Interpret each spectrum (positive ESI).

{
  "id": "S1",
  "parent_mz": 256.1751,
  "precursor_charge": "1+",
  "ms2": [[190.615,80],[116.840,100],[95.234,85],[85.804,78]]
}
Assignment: Ion formula probably C10H26NO6+. This ion alone may not settle the call. Some main peaks are unassigned, so the spectrum may be mixed. Retention time: 3.3 min. CE 50.

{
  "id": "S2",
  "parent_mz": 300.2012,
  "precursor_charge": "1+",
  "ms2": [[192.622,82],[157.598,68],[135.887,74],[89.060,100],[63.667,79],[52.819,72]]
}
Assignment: Ion formula C12H30NO7+; adduct and structure open. This scan alone may not settle the call. Some main peaks are unassigned, so the spectrum may be mixed. Retention time: 3.3 min. CE 50.

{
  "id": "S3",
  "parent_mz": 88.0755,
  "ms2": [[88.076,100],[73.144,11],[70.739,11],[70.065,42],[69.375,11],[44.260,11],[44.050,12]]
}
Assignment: C4H10NO+; most likely C4H9NO as [M+H]+. No structure assigned. This scan alone may not settle the call. Retention time: 3.3 min. CE 50.
Annotated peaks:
- 44.050 = C2H6N+ (loss of C2H4O)
- 70.065 = C4H8N+ (loss of H2O)
- 88.076 = precursor
Candidates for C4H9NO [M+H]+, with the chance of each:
- Dimethylacetamide, CC(=O)N(C)C (0.22)
- 3-aminobutan-2-one, CC(=O)C(C)N (0.04)
- not listed (0.74)

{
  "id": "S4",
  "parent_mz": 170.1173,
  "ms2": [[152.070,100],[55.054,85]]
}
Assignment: Ion formula probably C9H16NO2+. Some main peaks are unassigned, so the spectrum may be mixed. Retention time: 3.3 min. CE 50.

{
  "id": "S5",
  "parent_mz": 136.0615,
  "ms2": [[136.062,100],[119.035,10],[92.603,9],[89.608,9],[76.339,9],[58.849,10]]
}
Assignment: Ion formula C5H6N5+; adduct and structure open. This scan alone may not settle the call. Retention time: 3.3 min. CE 50.

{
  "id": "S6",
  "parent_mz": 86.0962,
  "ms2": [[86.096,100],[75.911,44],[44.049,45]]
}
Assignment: C5H12N+; most likely C5H11N as [M+H]+. No structure assigned. This scan alone may not settle the call. Retention time: 3.3 min. CE 50.
Annotated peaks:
- 44.049 = C2H6N+ (loss of C3H6)
- 86.096 = precursor
Candidates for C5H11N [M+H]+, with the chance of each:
- Piperidine, C1CCNCC1 (0.36)
- Cyclopentylamine, NC1CCCC1 (0.04)
- not listed (0.60)

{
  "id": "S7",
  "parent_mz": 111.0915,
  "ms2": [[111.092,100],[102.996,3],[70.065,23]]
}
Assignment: Ion formula C6H11N2+; adduct and structure open. This scan alone may not settle the call. Retention time: 3.3 min. CE 50.
Annotated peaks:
- 70.065 = C4H8N+ (loss of C2H3N)
- 111.092 = precursor

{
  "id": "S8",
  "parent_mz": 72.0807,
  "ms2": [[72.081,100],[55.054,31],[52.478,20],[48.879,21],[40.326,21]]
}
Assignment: Ion formula C4H10N+; adduct and structure open. This scan alone may not settle the call. Retention time: 3.3 min. CE 50.

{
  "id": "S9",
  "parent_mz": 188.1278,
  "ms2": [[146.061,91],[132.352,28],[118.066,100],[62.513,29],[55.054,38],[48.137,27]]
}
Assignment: Ion formula probably C9H18NO3+. This scan alone may not settle the call. Some main peaks are unassigned, so the spectrum may be mixed. Retention time: 3.3 min. CE 50.

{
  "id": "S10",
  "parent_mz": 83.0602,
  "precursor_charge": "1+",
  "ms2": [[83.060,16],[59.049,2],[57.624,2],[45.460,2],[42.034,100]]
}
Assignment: Ion formula C4H7N2+; adduct and structure open. Retention time: 3.3 min. CE 50.
Annotated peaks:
- 42.034 = C2H4N+ (loss of C2H3N)
- 83.060 = precursor

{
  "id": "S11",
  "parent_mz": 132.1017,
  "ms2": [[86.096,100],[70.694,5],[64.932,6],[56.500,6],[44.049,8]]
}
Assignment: C6H14NO2+; most likely C6H13NO2 as [M+H]+. No structure assigned. Likely class: Carboxylic acids and derivatives. Retention time: 3.3 min. CE 50.
Annotated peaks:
- 44.049 = C2H6N+ (loss of C4H8O2)
- 86.096 = C5H12N+ (loss of CH2O2)
Candidates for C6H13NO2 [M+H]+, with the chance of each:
- Leucine, CC(C)CC(N)C(=O)O (0.34)
- Isoleucine, CCC(C)C(N)C(=O)O (0.05)
- not listed (0.61)

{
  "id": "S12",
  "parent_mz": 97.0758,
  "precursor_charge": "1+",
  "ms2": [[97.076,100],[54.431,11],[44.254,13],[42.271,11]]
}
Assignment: Ion formula C5H9N2+; adduct and structure open. This scan alone may not settle the call. Retention time: 3.3 min. CE 50.

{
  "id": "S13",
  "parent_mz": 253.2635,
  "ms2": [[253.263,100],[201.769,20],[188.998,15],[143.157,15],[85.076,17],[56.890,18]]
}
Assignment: Ion formula probably C16H33N2+. This scan alone may not settle the call. Retention time: 3.3 min. CE 50.

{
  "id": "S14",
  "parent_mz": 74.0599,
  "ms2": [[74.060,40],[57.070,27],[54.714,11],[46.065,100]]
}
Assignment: C3H8NO+; most likely C3H7NO as [M+H]+. No structure assigned. The spectrum may be mixed. Retention time: 3.3 min. CE 50.
Annotated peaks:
- 46.065 = C2H8N+ (loss of CO)
- 74.060 = precursor
Candidates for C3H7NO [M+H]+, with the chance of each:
- Dimethylformamide, CN(C)C=O (0.49)
- N-Methylacetamide, CNC(C)=O (0.11)
- not listed (0.40)

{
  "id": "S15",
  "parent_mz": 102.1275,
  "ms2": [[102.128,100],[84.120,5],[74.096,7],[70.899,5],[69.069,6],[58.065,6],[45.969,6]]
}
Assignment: C6H16N+; most likely C6H15N as [M+H]+. No structure assigned. Retention time: 3.4 min. CE 50.

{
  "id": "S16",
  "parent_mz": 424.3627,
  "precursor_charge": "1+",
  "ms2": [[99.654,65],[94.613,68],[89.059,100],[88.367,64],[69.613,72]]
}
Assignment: Ion formula probably C22H50NO6+. This scan alone may not settle the call. Some main peaks are unassigned, so the spectrum may be mixed. Retention time: 3.4 min. CE 50.

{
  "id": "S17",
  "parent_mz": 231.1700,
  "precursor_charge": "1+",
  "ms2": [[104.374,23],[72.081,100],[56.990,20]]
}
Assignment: C11H23N2O3+; most likely C11H22N2O3 as [M+H]+. No structure assigned. Likely class: Carboxylic acids and derivatives. This scan alone may not settle the call. Retention time: 3.4 min. CE 50.
Annotated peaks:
- 72.081 = C4H10N+
Candidates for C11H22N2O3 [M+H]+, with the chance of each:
- Valylleucine, CC(C)CC(NC(=O)C(N)C(C)C)C(=O)O (0.07)
- ValylIsoleucine, CCC(C)C(NC(=O)C(N)C(C)C)C(=O)O (0.04)
- not listed (0.89)

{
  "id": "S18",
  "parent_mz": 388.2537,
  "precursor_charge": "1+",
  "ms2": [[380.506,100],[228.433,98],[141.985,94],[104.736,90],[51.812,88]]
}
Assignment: Ion formula probably C16H38NO9+. This scan alone may not settle the call. Some main peaks are unassigned, so the spectrum may be mixed. Retention time: 3.4 min. CE 50.

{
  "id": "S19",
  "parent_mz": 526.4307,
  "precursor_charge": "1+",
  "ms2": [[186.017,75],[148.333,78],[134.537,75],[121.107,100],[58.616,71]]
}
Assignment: Ion formula probably C27H60NO8+. This scan alone may not settle the call. Some main peaks are unassigned, so the spectrum may be mixed. Retention time: 3.4 min. CE 50.

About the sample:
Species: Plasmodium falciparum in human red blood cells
Mass spectrometer: Thermo Orbitrap Exploris 240
Time: 12 h
Strain: PfD7-GFP
Treatment: vehicle (DMSO)
Health: infected
Material: red blood cells
Sample: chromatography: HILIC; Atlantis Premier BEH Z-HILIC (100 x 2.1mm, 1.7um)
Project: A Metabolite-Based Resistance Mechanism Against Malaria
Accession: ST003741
